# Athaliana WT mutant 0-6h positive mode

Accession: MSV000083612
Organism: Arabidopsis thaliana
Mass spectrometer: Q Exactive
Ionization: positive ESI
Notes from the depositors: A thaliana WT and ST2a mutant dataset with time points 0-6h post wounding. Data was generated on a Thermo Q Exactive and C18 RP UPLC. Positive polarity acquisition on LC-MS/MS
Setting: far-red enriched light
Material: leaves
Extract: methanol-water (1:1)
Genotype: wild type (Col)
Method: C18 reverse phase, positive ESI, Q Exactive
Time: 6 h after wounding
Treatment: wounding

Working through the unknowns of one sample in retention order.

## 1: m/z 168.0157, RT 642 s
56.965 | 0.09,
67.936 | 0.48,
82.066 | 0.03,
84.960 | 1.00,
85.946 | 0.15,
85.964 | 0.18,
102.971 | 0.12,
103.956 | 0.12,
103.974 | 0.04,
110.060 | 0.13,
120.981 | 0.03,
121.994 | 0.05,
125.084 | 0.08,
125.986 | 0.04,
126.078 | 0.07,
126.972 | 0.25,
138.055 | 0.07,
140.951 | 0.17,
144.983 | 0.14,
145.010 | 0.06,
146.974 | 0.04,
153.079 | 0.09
Reads as inorganic or metal-containing ion. (p = 0.80)

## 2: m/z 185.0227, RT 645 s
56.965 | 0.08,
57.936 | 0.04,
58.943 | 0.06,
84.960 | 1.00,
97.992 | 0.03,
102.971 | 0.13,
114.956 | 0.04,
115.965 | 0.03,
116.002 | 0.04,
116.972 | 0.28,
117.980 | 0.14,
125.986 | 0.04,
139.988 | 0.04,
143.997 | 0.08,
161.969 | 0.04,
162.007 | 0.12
Reads as inorganic or metal-containing ion. (p = 0.80)

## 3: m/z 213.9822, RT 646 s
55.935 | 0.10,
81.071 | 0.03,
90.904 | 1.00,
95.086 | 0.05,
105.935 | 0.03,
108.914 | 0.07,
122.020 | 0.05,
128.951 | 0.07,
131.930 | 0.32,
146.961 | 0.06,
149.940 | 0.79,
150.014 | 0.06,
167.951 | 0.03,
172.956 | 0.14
Reads as inorganic or metal-containing ion. (p = 0.80)

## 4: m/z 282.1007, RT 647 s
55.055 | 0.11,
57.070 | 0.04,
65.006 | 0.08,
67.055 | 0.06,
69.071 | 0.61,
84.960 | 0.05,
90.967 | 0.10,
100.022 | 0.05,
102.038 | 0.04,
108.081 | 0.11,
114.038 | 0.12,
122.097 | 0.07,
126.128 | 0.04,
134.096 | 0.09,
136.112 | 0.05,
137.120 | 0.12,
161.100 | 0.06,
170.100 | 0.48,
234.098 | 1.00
Ion C11H24NOS3+, likely [M+H]+ of C11H23NOS3; structure open. (p = 0.74).
Peaks:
55.055 C4H7+
65.006 CH5OS+
67.055 C5H7+
69.071 C5H9+
90.967 C2H3S2+
100.022 C4H6NS+
102.038 C4H8NS+
108.081 C7H10N+
114.038 C5H8NS+
122.097 C8H12N+
134.096 C9H12N+
136.112 C9H14N+
161.100 C8H17OS+
170.100 C9H16NS+
234.098 C10H20NOS2+
Chance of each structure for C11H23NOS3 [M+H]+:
CSC(=S)NCCCCCCCC[S+](C)[O-] (in silico), p=0.16
other, p=0.84

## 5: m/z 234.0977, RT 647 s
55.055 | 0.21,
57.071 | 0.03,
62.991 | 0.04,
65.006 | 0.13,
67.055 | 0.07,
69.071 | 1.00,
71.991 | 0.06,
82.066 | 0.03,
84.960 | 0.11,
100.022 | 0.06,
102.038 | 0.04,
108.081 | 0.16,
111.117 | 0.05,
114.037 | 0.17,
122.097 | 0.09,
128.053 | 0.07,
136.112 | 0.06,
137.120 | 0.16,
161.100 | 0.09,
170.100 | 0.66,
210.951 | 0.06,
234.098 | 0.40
Tentative composition C10H20NOS2+. (p = 0.89).
Peaks:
55.055 C4H7+
65.006 CH5OS+
67.055 C5H7+
69.071 C5H9+
71.991 C2H2NS+
100.022 C4H6NS+
102.038 C4H8NS+
108.081 C7H10N+
111.117 C8H15+
114.037 C5H8NS+
122.097 C8H12N+
128.053 C6H10NS+
136.112 C9H14N+
161.100 C8H17OS+
170.100 C9H16NS+
234.098 C10H20NOS2+ (precursor)

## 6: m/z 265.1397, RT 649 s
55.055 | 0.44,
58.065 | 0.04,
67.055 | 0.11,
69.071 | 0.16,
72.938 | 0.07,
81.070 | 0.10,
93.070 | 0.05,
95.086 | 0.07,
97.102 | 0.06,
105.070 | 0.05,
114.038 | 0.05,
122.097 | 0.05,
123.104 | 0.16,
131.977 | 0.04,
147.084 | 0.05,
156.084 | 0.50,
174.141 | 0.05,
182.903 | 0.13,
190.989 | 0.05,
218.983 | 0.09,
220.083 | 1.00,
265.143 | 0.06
Neutral losses: C2H7N to 220.083. Low-mass fragments fit 97.102 C7H13+, 95.086 C7H11+, 93.070 C7H9+, 81.070 C6H9+, 69.071 C5H9+, 67.055 C5H7+, 55.055 C4H7+. Formula candidates: C11H25N2OS2+ (77% of fragment height).

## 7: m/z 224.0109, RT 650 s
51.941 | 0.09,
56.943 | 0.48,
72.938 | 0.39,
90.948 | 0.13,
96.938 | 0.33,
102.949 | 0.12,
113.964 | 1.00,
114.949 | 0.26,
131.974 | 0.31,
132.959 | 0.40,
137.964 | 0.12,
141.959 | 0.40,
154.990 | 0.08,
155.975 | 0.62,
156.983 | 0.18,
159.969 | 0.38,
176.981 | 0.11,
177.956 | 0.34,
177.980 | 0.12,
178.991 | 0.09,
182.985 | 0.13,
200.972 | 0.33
Reads as inorganic or metal-containing ion. (p = 0.80)

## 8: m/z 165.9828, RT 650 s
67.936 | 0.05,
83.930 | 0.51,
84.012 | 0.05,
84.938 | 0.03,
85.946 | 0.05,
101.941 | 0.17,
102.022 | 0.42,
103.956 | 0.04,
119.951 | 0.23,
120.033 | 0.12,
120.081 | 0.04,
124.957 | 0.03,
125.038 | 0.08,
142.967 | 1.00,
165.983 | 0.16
Reads as inorganic or metal-containing ion. (p = 0.80)

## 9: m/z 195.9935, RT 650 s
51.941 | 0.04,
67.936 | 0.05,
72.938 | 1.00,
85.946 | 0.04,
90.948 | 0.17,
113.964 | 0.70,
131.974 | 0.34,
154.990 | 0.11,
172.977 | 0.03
Reads as inorganic or metal-containing ion. (p = 0.80)

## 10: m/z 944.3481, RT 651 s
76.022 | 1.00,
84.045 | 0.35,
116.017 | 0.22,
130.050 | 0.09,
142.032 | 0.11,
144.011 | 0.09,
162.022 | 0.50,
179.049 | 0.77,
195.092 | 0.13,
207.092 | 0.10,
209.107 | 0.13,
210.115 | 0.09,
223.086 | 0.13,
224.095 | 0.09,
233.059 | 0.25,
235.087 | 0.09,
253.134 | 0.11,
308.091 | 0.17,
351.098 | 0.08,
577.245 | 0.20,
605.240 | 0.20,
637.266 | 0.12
Low-mass fragments fit 130.050 C5H8NO3+, 84.045 C4H6NO+. Often a marker: 84.045 (glutamate or glutamine fragment); isomers are possible.

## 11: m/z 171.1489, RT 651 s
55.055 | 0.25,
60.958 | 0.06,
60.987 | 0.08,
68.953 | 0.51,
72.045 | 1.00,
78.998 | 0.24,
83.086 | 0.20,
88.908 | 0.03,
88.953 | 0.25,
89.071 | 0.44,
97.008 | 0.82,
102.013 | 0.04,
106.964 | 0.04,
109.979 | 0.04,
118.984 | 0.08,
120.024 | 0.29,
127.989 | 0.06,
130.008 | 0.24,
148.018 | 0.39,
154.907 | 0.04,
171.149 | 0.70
[M+H]+ of C9H18N2O; best candidate, uncertain: 3-Cyclohexyl-1,1-dimethylurea, CN(C)C(=O)NC1CCCCC1. Much of the strong signal is not assigned to this ion.

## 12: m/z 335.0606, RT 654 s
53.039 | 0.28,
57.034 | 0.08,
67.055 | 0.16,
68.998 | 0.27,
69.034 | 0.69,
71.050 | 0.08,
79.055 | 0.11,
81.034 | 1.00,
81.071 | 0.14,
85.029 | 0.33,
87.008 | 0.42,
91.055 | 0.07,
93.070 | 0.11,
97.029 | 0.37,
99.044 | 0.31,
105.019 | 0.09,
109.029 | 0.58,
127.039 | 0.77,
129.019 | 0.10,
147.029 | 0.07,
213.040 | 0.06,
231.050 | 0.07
Tentative composition C12H15O11+. (p = 0.72).
Peaks:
53.039 C4H5+
57.034 C3H5O+
67.055 C5H7+
68.998 C3HO2+
69.034 C4H5O+
71.050 C4H7O+
79.055 C6H7+
81.034 C5H5O+
81.071 C6H9+
85.029 C4H5O2+
87.008 C3H3O3+
91.055 C7H7+
93.070 C7H9+
97.029 C5H5O2+
99.044 C5H7O2+
105.019 C3H5O4+
109.029 C6H5O2+
127.039 C6H7O3+
129.019 C5H5O4+
147.029 C5H7O5+
213.040 C9H9O6+
231.050 C9H11O7+
Chance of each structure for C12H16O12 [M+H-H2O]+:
O=C(O)CC(=O)OCC1OC(OC(=O)CC(=O)O)C(O)C(O)C1O (in silico), p=0.11
other, p=0.89

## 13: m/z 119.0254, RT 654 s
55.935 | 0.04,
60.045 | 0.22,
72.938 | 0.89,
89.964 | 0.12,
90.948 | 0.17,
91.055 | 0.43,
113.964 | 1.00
Not annotated.

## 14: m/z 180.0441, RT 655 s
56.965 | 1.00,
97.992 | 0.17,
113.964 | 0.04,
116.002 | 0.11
Reads as calcium adduct ion (CaC6H10N3O+). (p = 0.77)

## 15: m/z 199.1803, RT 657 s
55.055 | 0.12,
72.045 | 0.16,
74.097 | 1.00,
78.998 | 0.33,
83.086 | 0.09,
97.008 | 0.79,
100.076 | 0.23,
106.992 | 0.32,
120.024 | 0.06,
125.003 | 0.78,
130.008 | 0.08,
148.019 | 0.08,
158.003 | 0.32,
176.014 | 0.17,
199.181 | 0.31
Ion C11H23N2O+, likely [M+H]+ of C11H22N2O; structure open. Much of the strong signal is not assigned to this ion.

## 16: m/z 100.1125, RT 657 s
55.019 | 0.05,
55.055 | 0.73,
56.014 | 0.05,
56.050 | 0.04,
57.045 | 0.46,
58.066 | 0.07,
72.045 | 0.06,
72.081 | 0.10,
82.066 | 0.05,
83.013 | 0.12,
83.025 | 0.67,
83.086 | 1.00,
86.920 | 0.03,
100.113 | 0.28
Ion C6H14N+, likely [M+H]+ of C6H13N; structure open. Class: Organonitrogen compounds. (p = 0.88).
Peaks:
55.055 C4H7+
56.050 C3H6N+
58.066 C3H8N+
72.081 C4H10N+
83.086 C6H11+
100.113 C6H14N+ (precursor)
Chance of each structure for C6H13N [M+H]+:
Cyclohexylamine, NC1CCCCC1, p=0.40
other, p=0.60

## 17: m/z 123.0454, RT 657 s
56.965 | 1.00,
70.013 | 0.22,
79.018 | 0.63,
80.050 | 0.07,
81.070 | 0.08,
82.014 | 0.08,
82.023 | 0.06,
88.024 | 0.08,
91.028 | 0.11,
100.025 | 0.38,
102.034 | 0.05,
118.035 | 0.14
Low-mass fragments fit 79.018 C5H3O+.

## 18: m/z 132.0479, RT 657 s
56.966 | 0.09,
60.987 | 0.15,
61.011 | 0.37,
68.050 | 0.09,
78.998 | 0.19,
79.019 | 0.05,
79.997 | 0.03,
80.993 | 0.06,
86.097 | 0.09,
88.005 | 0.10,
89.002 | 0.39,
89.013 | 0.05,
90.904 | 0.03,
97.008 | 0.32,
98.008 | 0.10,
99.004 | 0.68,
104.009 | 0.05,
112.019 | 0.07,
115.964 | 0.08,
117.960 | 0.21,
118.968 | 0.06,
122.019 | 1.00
Tentative composition C5H10NOS+. The call may need more than this one scan. Much of the strong signal is not assigned to this ion.

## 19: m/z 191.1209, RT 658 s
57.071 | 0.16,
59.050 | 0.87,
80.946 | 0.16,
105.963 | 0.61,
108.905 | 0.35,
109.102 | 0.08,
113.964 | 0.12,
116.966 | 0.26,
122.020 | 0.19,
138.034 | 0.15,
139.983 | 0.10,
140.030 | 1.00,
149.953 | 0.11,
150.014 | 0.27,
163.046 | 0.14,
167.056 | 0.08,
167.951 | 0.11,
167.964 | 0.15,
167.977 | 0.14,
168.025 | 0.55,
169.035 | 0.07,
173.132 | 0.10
Low-mass fragments fit 59.050 C3H7O+, 57.071 C4H9+.

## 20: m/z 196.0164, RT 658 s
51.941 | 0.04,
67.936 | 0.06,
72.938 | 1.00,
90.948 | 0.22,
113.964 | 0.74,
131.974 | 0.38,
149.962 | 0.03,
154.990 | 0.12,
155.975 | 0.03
Reads as inorganic or metal-containing ion. (p = 0.80)

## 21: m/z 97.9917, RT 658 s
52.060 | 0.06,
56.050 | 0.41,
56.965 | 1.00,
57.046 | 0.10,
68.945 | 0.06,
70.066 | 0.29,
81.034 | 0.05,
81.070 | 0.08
No confident match or formula.

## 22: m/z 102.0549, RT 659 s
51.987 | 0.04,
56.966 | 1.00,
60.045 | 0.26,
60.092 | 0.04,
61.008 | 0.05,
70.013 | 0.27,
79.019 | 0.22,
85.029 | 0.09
Tentative composition C4H8NO2+. Much of the strong signal is not assigned to this ion.
